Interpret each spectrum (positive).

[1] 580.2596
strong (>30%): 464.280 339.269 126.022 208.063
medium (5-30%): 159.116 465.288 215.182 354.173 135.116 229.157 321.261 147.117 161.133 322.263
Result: Peaks explained: 465.288 C23H45O7S+, 354.173 C18H28NO4S+, 339.269 C24H35O+, 321.261 C21H37S+, 135.116 C10H15+, 126.022 C2H8NO3S+. Tentatively taurodeoxycholic acid 3-sulfate, CC(CCC(=O)NCCS(=O)(=O)O)C1CCC2C3CCC4CC(OS(=O)(=O)O)CCC4(C)C3CC(O)C12C (C26H45NO9S2, [M+H]+). Confidence 0.54. Retention time: 234 s.
Candidates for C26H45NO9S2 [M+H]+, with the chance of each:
  taurodeoxycholic acid 3-sulfate, CC(CCC(=O)NCCS(=O)(=O)O)C1CCC2C3CCC4CC(OS(=O)(=O)O)CCC4(C)C3CC(O)C12C (0.54)
  Taurochenodeoxycholic acid 7-sulfate, CC(CCC(=O)NCCS(=O)(=O)O)C1CCC2C3C(OS(=O)(=O)O)CC4CC(O)CCC4(C)C3CCC12C (0.04)
  not listed (0.42)

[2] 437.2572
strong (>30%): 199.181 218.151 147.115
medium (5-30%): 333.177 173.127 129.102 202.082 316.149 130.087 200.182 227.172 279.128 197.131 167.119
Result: By mass alone: 130.087 C6H12NO2+. No formula scored well. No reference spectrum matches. Retention time: 160 s.

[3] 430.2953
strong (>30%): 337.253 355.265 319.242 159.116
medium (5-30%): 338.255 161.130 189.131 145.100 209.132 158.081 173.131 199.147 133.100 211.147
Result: Precursor loses C2H5NO2 to 355.265. Ion formula C26H40NO4+; adduct and structure open. This ion alone may not settle the call. Retention time: 283 s.

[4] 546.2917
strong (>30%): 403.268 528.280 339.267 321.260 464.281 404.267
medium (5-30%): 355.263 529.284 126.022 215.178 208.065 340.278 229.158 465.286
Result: Precursor loses H2O to 528.280. No formula scored well. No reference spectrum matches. Retention time: 268 s.

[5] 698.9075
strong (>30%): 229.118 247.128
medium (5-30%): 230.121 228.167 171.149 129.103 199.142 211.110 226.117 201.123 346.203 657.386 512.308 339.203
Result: By mass alone: 171.149 C9H19N2O+, 129.103 C6H13N2O+. No formula scored well. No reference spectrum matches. Retention time: 203 s.

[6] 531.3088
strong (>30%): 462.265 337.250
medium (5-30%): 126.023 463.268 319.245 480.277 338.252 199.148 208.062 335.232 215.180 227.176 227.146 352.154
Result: Ion formula probably C26H47N2O7S+. This ion alone may not settle the call. Confidence 0.51. Retention time: 250 s.

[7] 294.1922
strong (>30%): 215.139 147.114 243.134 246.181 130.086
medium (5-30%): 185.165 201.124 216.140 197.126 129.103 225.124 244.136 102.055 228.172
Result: By mass alone: 129.103 C6H13N2O+, 102.055 C4H8NO2+. No formula scored well. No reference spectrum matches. Retention time: 139 s.

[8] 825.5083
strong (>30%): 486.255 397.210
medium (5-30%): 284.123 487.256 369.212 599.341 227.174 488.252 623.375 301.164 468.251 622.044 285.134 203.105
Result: Fragment formulas: 623.375 C30H51N6O8+, 486.255 C21H36N5O8+. Ion formula probably C39H69N8O11+. Confidence 0.76. Retention time: 223 s.

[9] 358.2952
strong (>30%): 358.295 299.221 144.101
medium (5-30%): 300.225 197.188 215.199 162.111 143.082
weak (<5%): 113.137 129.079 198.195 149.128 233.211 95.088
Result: Precursor loses C3H9N to 299.221. By mass alone: 143.082 C6H11N2O2+. No formula scored well. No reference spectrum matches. Retention time: 314 s.

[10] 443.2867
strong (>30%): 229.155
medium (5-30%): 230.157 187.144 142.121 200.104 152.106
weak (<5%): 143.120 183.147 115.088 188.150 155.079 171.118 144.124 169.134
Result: Fragments: 229.155 C11H21N2O3+, 187.144 C9H19N2O2+. Ion formula probably C21H39N4O6+. Confidence 0.66. Retention time: 176 s.

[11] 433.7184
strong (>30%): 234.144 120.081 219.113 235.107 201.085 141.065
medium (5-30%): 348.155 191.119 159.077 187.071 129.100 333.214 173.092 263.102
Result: By mass alone: 173.092 C7H13N2O3+, 159.077 C6H11N2O3+, 120.081 C8H10N+. No formula scored well. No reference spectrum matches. Retention time: 150 s.

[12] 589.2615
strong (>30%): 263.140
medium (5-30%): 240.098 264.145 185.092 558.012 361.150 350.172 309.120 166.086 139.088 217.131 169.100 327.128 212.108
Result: No formula scored well. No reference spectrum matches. Retention time: 183 s.

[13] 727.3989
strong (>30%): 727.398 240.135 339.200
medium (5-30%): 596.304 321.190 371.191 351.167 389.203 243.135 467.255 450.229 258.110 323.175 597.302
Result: No formula scored well. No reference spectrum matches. Retention time: 168 s.

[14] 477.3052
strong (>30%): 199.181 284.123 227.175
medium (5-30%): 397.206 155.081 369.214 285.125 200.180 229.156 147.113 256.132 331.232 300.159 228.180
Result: By mass alone: 155.081 C7H11N2O2+, 147.113 C6H15N2O2+. No formula scored well. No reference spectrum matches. Retention time: 201 s.

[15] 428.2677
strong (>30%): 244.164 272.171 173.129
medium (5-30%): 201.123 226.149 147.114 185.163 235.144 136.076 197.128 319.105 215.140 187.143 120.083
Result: By mass alone: 173.129 C8H17N2O2+, 136.076 C8H10NO+. No formula scored well. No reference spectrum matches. Retention time: 171 s.

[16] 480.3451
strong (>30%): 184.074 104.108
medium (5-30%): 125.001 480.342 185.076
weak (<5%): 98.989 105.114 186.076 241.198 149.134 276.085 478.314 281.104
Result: Ion formula probably C24H51NO6P+. This spectrum alone may not be enough to confirm it. Confidence 0.69. Retention time: 338 s.

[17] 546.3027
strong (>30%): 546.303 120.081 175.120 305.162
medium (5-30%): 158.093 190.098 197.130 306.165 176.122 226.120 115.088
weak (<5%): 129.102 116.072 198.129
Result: By mass alone: 158.093 C6H12N3O2+, 129.102 C6H13N2O+, 120.081 C8H10N+. No formula scored well. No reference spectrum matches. Retention time: 191 s.

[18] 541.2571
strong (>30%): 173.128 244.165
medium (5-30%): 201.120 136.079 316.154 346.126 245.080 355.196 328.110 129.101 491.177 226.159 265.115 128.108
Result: By mass alone: 173.128 C8H17N2O2+. No formula scored well. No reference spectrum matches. Retention time: 142 s.

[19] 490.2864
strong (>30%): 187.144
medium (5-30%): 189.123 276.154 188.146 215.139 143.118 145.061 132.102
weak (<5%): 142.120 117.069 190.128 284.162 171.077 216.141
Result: By mass alone: 145.061 C5H9N2O3+, 143.118 C7H15N2O+. No formula scored well. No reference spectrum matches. Retention time: 171 s.

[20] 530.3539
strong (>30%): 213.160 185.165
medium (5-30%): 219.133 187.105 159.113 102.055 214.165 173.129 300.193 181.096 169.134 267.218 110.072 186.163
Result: By mass alone: 159.113 C7H15N2O2+, 102.055 C4H8NO2+. No formula scored well. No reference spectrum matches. Retention time: 204 s.

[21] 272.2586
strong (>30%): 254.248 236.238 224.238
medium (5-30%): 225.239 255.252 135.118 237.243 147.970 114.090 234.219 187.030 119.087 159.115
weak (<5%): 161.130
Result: Precursor loses H2O to 254.248, 2 H2O to 236.238. Formula candidates: C16H34NO2+ (35% of fragment height). If right, neutral C16H33NO2, [M+H]+. Assuming C16H34NO2+: fragment formulas: 254.248 C16H32NO+, 236.238 C16H30N+, 224.238 C15H30N+. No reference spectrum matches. Retention time: 297 s.

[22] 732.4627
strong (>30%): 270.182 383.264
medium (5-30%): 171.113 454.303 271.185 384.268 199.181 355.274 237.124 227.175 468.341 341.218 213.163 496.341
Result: Assigned ions: 383.264 C18H39O8+, 270.182 C13H24N3O3+, 171.113 C8H15N2O2+. C37H62N7O8+; most likely C37H61N7O8 as [M+H]+. No structure assigned. Confidence 0.89. Retention time: 249 s.

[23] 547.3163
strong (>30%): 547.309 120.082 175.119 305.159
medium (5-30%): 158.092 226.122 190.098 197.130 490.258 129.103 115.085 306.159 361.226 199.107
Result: By mass alone: 158.092 C6H12N3O2+, 129.103 C6H13N2O+. No formula scored well. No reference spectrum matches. Retention time: 190 s.

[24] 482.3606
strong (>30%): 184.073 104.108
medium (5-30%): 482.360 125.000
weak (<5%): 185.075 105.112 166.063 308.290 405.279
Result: Main product ions: 184.073 C5H15NO4P+, 125.000 C2H6O4P+, 104.108 C5H14NO+. Probably LPC O-16:0, C24H52NO6P, as [M+H]+. Confidence 0.88. Retention time: 361 s.

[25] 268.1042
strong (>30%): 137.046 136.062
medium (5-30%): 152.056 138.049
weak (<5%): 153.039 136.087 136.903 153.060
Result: Precursor loses C5H8O4 to 136.062. Fragments: 152.056 C5H6N5O+, 137.046 C5H5N4O+, 136.062 C5H6N5+. Tentatively Adenosine, Nc1ncnc2c1ncn2C1OC(CO)C(O)C1O (C10H13N5O4, [M+H]+). Confidence 0.64. Retention time: 24 s.
Candidates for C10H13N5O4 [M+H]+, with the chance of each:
  Adenosine, Nc1ncnc2c1ncn2C1OC(CO)C(O)C1O (0.64)
  2'-Deoxyguanosine, N=c1nc(O)c2ncn(C3CC(O)C(CO)O3)c2[nH]1 (0.03)
  not listed (0.33)

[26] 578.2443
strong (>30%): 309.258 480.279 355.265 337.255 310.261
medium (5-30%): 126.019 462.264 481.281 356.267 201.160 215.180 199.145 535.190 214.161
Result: Assigned ions: 480.279 C26H42NO5S+, 337.255 C21H37OS+, 309.258 C23H33+, 215.180 C16H23+, 126.019 C5H4NO3+. C26H44NO9S2+; most likely C26H43NO9S2 as [M+H]+. No structure assigned. Confidence 0.88. Retention time: 231 s.
Candidates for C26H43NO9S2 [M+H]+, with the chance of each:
  CC(CCC(=O)NCCS(=O)(=O)O)C1CCC2C3CCC4CC(OS(=O)(=O)O)CCC4(C)C3CC(=O)C12C (in silico) (0.15)
  not listed (0.85)

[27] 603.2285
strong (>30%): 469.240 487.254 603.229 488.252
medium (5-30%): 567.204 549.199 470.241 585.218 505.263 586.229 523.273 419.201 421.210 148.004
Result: Precursor loses H2O to 585.218, 3 H2O to 549.199, SO3 to 523.273. No formula scored well. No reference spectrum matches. Retention time: 261 s.

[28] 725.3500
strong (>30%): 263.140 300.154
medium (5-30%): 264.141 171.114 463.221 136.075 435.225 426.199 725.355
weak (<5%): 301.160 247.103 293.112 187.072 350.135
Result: Fragment formulas: 263.140 C14H19N2O3+, 136.075 C8H10NO+. C36H49N6O10+; most likely C36H48N6O10 as [M+H]+. No structure assigned. Confidence 0.75. Retention time: 207 s.
Candidates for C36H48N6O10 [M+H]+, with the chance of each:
  CC(C)CC(NC(=O)C(N)CC(=O)O)C(=O)NC(C)C(=O)NC(Cc1ccc(O)cc1)C(=O)N1CCCC1C(=O)NC(Cc1ccccc1)C(=O)O (in silico) (0.12)
  CC(NC(=O)C(NC(=O)C(Cc1ccc(O)cc1)NC(=O)C1CCCN1C(=O)C(N)Cc1ccccc1)C(C)C)C(=O)NC(CCC(=O)O)C(=O)O (0.08)
  not listed (0.80)

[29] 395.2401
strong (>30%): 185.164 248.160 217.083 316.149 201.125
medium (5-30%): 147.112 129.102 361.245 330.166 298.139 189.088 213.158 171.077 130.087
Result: By mass alone: 171.077 C7H11N2O3+, 129.102 C6H13N2O+. No formula scored well. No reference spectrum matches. Retention time: 155 s.

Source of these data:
Organism listed for the study: Chordata
Acquired on: maXis
Sample: method: C18 reverse phase, ESI positive, maXis Impact HD; material: feces (bile acid extract); animal group: mammal; health: no disease reported; extract: methanol (100%)
Data set: TEST Bile Acids
Keywords: Bile Acids
